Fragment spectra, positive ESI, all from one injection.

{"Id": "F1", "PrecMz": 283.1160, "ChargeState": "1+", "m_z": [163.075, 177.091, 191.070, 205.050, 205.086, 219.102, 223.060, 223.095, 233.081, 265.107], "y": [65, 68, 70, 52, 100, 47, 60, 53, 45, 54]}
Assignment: Losses from the precursor: H2O to 265.107, C2H4O2 to 223.095, CH2O2 + H2O to 219.102. Ranked ion formulas (unconfirmed): C14H19O6+, score 0.68. The first would be C14H18O6 as [M+H]+. If C14H19O6+: fragment formulas: 265.107 C14H17O5+, 233.081 C13H13O4+, 223.060 C11H11O5+, 219.102 C13H15O3+, 205.086 C12H13O3+, 205.050 C11H9O4+, 191.070 C11H11O3+, 177.091 C11H13O2+, 163.075 C10H11O2+. Observed at 3.4 min.

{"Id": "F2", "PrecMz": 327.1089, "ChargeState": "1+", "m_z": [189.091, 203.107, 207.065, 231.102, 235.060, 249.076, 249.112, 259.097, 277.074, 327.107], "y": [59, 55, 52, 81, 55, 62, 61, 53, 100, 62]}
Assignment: Ranked ion formulas (unconfirmed): C16H15N4O4+, score 0.48. Observed at 3.4 min.

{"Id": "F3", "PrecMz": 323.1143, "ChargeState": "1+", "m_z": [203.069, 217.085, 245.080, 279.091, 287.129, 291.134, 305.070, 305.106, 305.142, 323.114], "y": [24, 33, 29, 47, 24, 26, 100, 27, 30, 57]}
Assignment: Tentative composition C16H19O7+. This scan alone may not settle the call. Observed at 3.4 min.

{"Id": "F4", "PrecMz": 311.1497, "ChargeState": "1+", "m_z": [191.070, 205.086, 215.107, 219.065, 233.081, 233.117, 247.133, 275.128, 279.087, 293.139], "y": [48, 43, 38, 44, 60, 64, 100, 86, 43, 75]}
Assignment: Reads as metal adduct ion. (p = 0.52). Observed at 3.4 min.

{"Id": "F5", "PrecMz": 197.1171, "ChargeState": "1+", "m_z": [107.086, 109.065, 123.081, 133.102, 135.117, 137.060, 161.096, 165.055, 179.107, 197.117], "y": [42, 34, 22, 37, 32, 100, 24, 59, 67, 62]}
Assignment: Tentatively Loliolide, CC1(C)CC(O)CC2(C)OC(=O)C=C12 (C11H16O3, [M+H]+). (p = 0.61). Observed at 3.4 min.
Chance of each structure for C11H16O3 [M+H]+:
Loliolide, CC1(C)CC(O)CC2(C)OC(=O)C=C12 (0.61)
something else (0.39)
Peaks:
197.117 precursor
179.107 C11H15O2+ (H2O lost)
161.096 C11H13O+ (2 H2O lost)
137.060 C8H9O2+ (C3H8O lost)
135.117 C10H15+ (CH2O3 lost)
133.102 C10H13+ (CH2O2 + H2O lost)
123.081 C8H11O+ (C3H6O2 lost)
109.065 C7H9O+ (C4H8O2 lost)
107.086 C8H11+ (C3H6O3 lost)

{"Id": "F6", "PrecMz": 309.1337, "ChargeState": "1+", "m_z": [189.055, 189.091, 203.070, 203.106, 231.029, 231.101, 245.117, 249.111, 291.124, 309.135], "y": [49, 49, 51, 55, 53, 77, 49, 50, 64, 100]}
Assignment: C16H21O6+; most likely C16H20O6 as [M+H]+. No structure assigned. (p = 0.85). Observed at 3.5 min.
Peaks:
309.135 precursor
291.124 C16H19O5+ (H2O lost)
245.117 C15H17O3+ (CH2O2 + H2O lost)
203.106 C13H15O2+
203.070 C12H11O3+
189.091 C12H13O2+
189.055 C11H9O3+

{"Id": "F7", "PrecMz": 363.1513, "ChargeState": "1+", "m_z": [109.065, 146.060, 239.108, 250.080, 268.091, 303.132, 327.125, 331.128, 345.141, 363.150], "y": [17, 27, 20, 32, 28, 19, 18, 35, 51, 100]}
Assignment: Losses from the precursor: H2O to 345.141, C2H4O2 to 303.132. Observed at 3.5 min.

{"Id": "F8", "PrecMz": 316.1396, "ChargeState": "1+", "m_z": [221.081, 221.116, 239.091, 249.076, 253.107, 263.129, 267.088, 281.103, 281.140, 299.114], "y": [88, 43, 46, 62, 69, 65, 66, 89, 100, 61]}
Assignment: Likely calcium adduct ion: CaC11H27NO5Na+. (p = 0.64). Observed at 3.5 min.

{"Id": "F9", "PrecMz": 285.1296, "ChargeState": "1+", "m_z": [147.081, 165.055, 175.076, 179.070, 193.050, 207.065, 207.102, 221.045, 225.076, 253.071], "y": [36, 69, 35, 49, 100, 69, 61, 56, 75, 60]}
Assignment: Unknown. Observed at 3.5 min.

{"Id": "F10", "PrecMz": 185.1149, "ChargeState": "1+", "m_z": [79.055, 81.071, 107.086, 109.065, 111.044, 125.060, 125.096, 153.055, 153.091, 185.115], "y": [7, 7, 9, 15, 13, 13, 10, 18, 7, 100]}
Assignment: Not annotated. Observed at 3.5 min.

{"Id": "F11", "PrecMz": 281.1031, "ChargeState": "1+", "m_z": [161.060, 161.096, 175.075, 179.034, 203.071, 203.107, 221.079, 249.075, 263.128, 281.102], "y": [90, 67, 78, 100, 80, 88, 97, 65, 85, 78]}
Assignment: Tentative composition C14H17O6+. (p = 0.82). Observed at 3.6 min.
Peaks:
281.102 precursor
203.107 C13H15O2+ (CH2O4 lost)
203.071 C12H11O3+ (C2H6O3 lost)
179.034 C9H7O4+
175.075 C11H11O2+
161.096 C11H13O+
161.060 C10H9O2+

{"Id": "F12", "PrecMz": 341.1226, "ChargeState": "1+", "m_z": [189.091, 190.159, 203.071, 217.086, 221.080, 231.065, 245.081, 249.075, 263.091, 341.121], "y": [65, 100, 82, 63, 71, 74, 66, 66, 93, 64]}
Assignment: Tentative composition C16H21O8+. (p = 0.63). Observed at 3.6 min.
Peaks:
341.121 precursor
263.091 C14H15O5+ (C2H6O3 lost)
245.081 C14H13O4+ (C2H8O4 lost)
231.065 C13H11O4+
221.080 C12H13O4+
217.086 C13H13O3+
203.071 C12H11O3+
189.091 C12H13O2+

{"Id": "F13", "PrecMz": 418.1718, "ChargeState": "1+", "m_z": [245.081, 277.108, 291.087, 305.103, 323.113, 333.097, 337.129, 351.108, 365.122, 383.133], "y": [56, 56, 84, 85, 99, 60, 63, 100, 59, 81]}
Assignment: C18H28NO10+; most likely C18H24O10 as [M+NH4]+. No structure assigned. (p = 0.87). Observed at 3.6 min.
Peaks:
351.108 C17H19O8+ (CH9NO2 lost)
337.129 C17H21O7+ (CH7NO3 lost)
333.097 C17H17O7+ (CH11NO3 lost)
323.113 C16H19O7+ (C2H9NO3 lost)
305.103 C16H17O6+
291.087 C15H15O6+
277.108 C15H17O5+

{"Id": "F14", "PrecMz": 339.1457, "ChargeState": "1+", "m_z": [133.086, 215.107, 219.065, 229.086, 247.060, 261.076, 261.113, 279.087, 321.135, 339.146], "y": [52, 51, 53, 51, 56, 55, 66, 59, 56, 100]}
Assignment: Reads as metal adduct ion. (p = 0.51). Observed at 3.6 min.

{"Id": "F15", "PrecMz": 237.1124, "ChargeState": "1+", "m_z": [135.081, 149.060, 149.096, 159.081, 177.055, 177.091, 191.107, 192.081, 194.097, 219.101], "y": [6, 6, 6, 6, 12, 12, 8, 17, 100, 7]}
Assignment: The ion is C13H17O4+. Some main peaks are unassigned, so the spectrum may be mixed. Observed at 3.6 min.

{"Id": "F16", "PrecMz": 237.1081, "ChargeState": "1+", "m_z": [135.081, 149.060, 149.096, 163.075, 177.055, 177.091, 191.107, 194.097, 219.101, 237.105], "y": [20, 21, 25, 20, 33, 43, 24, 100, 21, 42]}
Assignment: Tentative composition C11H18NaO4+. This spectrum alone may not be enough to confirm it. (p = 0.65). Observed at 3.6 min.
Peaks:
219.101 C11H16NaO3+ (H2O lost)
177.091 C11H13O2+ (H5NaO2 lost)
163.075 C10H11O2+ (CH7NaO2 lost)
149.096 C10H13O+ (CH5NaO3 lost)
149.060 C9H9O2+ (C2H9NaO2 lost)
135.081 C9H11O+

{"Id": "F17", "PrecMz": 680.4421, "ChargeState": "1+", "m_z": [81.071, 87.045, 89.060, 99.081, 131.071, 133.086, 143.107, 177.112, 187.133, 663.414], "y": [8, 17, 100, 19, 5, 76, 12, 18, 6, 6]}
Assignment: [M+NH4]+ of C30H62O15; a weak lead is OCCOCCOCCOCCOCCOCCOCCCCOCCOCCOCCOCCOCCOCCOCCO or something close to it. Likely class: Organooxygen compounds. (p = 0.52). Observed at 3.7 min.
Chance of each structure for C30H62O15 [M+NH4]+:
CCOCCOCCOCCOCCOCCOCCOCCOCCOCCOCCOCCOCCOCCOCCO (0.30)
OCCOCCOCCOCCOCCOCCOCCCCOCCOCCOCCOCCOCCOCCOCCO (0.17)
something else (0.53)
Peaks:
187.133 C10H19O3+
177.112 C8H17O4+
143.107 C8H15O2+
133.086 C6H13O3+
131.071 C6H11O3+
99.081 C6H11O+
89.060 C4H9O2+
87.045 C4H7O2+
81.071 C6H9+

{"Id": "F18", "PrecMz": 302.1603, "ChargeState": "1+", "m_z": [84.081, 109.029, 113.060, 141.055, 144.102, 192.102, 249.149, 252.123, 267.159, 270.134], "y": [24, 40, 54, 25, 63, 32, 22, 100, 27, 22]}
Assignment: Tentative composition C14H24NO6+. This scan alone may not settle the call. (p = 0.88). Observed at 3.7 min.
Peaks:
270.134 C13H20NO5+ (CH4O lost)
252.123 C13H18NO4+ (CH6O2 lost)
192.102 C11H14NO2+
141.055 C7H9O3+
113.060 C6H9O2+
109.029 C6H5O2+

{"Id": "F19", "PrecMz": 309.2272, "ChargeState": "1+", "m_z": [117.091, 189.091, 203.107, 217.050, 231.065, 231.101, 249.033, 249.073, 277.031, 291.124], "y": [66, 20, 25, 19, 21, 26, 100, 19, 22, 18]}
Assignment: The ion is C15H33O6+. This scan alone may not settle the call. Some main peaks are unassigned, so the spectrum may be mixed. Observed at 3.7 min.

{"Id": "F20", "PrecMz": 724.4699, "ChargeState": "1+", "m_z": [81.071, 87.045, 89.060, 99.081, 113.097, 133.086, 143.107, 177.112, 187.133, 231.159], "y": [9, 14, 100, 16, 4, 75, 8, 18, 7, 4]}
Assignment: C32H70NO16+; most likely C32H66O16 as [M+NH4]+. No structure assigned. Likely class: Organooxygen compounds. (p = 0.79). Observed at 3.7 min.
Peaks:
231.159 C12H23O4+
187.133 C10H19O3+
177.112 C8H17O4+
143.107 C8H15O2+
133.086 C6H13O3+
113.097 C7H13O+
99.081 C6H11O+
89.060 C4H9O2+
87.045 C4H7O2+
81.071 C6H9+

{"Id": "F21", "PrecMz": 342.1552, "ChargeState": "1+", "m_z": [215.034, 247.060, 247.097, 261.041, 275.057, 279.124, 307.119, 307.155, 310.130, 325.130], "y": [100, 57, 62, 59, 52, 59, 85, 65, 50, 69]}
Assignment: The ion is C16H24NO7+. (p = 0.99). Observed at 3.7 min.
Peaks:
325.130 C16H21O7+ (NH3 lost)
310.130 C15H20NO6+ (CH4O lost)
307.119 C16H19O6+ (H2O + NH3 lost)
279.124 C15H19O5+ (CH5NO2 lost)
247.097 C14H15O4+ (C2H9NO3 lost)
247.060 C13H11O5+ (C3H13NO2 lost)

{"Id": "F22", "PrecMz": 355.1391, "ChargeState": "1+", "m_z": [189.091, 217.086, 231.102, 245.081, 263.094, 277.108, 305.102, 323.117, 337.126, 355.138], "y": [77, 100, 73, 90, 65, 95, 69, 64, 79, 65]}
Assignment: C17H23O8+; most likely C17H22O8 as [M+H]+. No structure assigned. (p = 0.75). Observed at 3.7 min.
Peaks:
355.138 precursor
305.102 C16H17O6+ (CH6O2 lost)
277.108 C15H17O5+ (C2H6O3 lost)
245.081 C14H13O4+
231.102 C14H15O3+
217.086 C13H13O3+
189.091 C12H13O2+

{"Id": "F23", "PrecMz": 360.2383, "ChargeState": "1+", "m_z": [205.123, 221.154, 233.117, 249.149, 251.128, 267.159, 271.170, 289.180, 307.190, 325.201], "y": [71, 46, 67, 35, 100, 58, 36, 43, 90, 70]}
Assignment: C18H34NO6+; most likely C18H30O6 as [M+NH4]+. No structure assigned. (p = 0.87). Observed at 3.7 min.
Peaks:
325.201 C18H29O5+ (H2O + NH3 lost)
307.190 C18H27O4+ (2 H2O + NH3 lost)
289.180 C18H25O3+ (H9NO3 lost)
271.170 C18H23O2+ (H11NO4 lost)
267.159 C15H23O4+ (C3H11NO2 lost)
249.149 C15H21O3+

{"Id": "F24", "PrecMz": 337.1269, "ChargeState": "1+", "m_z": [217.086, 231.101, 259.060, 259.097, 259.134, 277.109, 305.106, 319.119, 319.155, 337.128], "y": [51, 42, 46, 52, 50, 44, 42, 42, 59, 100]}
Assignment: Tentative composition C17H21O7+. (p = 0.65). Observed at 3.8 min.
Peaks:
337.128 precursor
319.119 C17H19O6+ (H2O lost)
277.109 C15H17O5+ (C2H4O2 lost)
259.134 C16H19O3+ (CH2O4 lost)
259.097 C15H15O4+ (C2H6O3 lost)
259.060 C14H11O5+ (C3H10O2 lost)
217.086 C13H13O3+

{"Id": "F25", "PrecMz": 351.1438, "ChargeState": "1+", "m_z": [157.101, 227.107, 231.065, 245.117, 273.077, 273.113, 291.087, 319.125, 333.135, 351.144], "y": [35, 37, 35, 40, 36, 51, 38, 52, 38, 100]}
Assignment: C18H23O7+; most likely C18H22O7 as [M+H]+. No structure assigned. This scan alone may not settle the call. (p = 0.75). Observed at 3.8 min.
Peaks:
351.144 precursor
333.135 C18H21O6+ (H2O lost)
291.087 C15H15O6+ (C3H8O lost)
273.113 C16H17O4+ (C2H6O3 lost)
273.077 C15H13O5+ (C3H10O2 lost)
245.117 C15H17O3+
231.065 C13H11O4+
227.107 C15H15O2+
157.101 C12H13+

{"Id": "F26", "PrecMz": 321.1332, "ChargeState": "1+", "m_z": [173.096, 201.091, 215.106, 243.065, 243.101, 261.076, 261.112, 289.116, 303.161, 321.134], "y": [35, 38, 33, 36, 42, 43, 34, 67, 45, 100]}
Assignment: C17H21O6+; most likely C17H20O6 as [M+H]+. No structure assigned. (p = 0.81). Observed at 3.8 min.
Chance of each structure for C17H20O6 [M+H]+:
PR toxin, CC(=O)OC1C2OC2C2=CC(=O)C3(CC2(C)C1C)OC3(C)C=O (0.10)
CC(=O)OC1CC(C)=C2C(=O)C=C(C)C2(O)C2OC(=O)C(C)C12 (0.05)
something else (0.85)
Peaks:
321.134 precursor
261.112 C15H17O4+ (C2H4O2 lost)
261.076 C14H13O5+ (C3H8O lost)
243.101 C15H15O3+ (C2H6O3 lost)
243.065 C14H11O4+ (C3H10O2 lost)
215.106 C14H15O2+
201.091 C13H13O2+
173.096 C12H13O+

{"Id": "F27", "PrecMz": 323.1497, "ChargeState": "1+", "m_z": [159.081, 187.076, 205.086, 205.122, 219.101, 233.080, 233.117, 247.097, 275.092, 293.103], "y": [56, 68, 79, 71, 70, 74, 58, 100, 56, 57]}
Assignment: Tentative composition C17H23O6+. (p = 0.66). Observed at 3.8 min.
Peaks:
293.103 C15H17O6+ (C2H6 lost)
275.092 C15H15O5+ (C2H8O lost)
247.097 C14H15O4+ (C3H8O2 lost)
233.117 C14H17O3+ (C3H6O3 lost)
233.080 C13H13O4+ (C4H10O2 lost)
219.101 C13H15O3+
205.122 C13H17O2+
205.086 C12H13O3+
187.076 C12H11O2+
159.081 C11H11O+

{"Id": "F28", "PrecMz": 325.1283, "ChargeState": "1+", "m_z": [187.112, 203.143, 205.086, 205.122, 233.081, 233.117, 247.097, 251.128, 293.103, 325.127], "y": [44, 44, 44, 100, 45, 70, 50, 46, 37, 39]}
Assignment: Tentative composition C16H21O7+. This scan alone may not settle the call. (p = 0.82). Observed at 3.8 min.
Peaks:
325.127 precursor
293.103 C15H17O6+ (CH4O lost)
251.128 C14H19O4+ (C2H2O3 lost)
247.097 C14H15O4+ (C2H6O3 lost)
233.117 C14H17O3+ (C2H4O4 lost)
233.081 C13H13O4+ (C3H8O3 lost)
205.122 C13H17O2+
205.086 C12H13O3+
203.143 C14H19O+
187.112 C13H15O+

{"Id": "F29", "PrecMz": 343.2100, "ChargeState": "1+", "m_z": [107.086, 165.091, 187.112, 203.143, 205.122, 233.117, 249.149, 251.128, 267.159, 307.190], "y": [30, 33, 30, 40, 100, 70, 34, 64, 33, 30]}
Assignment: Tentative composition C18H31O6+. (p = 0.81). Observed at 3.8 min.
Peaks:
307.190 C18H27O4+ (2 H2O lost)
267.159 C15H23O4+ (C3H8O2 lost)
249.149 C15H21O3+ (C3H10O3 lost)
187.112 C13H15O+
165.091 C10H13O2+
107.086 C8H11+

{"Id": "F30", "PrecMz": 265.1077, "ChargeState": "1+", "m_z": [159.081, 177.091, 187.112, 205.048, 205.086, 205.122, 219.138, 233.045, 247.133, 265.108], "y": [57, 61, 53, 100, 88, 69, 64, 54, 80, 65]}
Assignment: Likely calcium adduct ion: CaC11H22O3Na+. (p = 0.56). Observed at 3.8 min.

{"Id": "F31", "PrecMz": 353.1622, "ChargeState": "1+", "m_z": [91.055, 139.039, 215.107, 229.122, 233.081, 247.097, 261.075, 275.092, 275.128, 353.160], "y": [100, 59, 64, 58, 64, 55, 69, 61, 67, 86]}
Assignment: C18H25O7+; most likely C18H24O7 as [M+H]+. No structure assigned. (p = 0.84). Observed at 3.9 min.
Peaks:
353.160 precursor
275.128 C16H19O4+ (C2H6O3 lost)
275.092 C15H15O5+ (C3H10O2 lost)
247.097 C14H15O4+
233.081 C13H13O4+
229.122 C15H17O2+
215.107 C14H15O2+
139.039 C7H7O3+
91.055 C7H7+

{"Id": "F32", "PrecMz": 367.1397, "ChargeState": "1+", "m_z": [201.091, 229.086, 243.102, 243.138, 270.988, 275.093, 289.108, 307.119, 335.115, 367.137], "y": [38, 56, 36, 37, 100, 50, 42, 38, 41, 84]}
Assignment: Losses from the precursor: CH4O to 335.115, C2H4O2 to 307.119. Observed at 3.9 min.

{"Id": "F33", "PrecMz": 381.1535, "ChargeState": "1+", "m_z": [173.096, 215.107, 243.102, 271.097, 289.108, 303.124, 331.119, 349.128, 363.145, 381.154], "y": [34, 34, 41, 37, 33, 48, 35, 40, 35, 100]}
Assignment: Tentative composition C19H25O8+. (p = 0.88). Observed at 3.9 min.
Peaks:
381.154 precursor
363.145 C19H23O7+ (H2O lost)
349.128 C18H21O7+ (CH4O lost)
331.119 C18H19O6+ (CH6O2 lost)
303.124 C17H19O5+ (C2H6O3 lost)
289.108 C16H17O5+ (C3H8O3 lost)
271.097 C16H15O4+
243.102 C15H15O3+
215.107 C14H15O2+
173.096 C12H13O+

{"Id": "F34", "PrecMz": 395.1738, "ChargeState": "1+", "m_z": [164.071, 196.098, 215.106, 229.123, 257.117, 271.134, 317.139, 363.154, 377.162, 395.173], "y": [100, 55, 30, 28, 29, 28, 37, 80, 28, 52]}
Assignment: Unassigned. Observed at 3.9 min.

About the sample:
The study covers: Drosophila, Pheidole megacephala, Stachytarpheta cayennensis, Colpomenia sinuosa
Instrument: Q Exactive
Method: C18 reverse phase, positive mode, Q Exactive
Extract: methanol (100%)
Material: seawater dissolved organic matter
Latitude and longitude as deposited: 21.64 N, 158.06 W
Project: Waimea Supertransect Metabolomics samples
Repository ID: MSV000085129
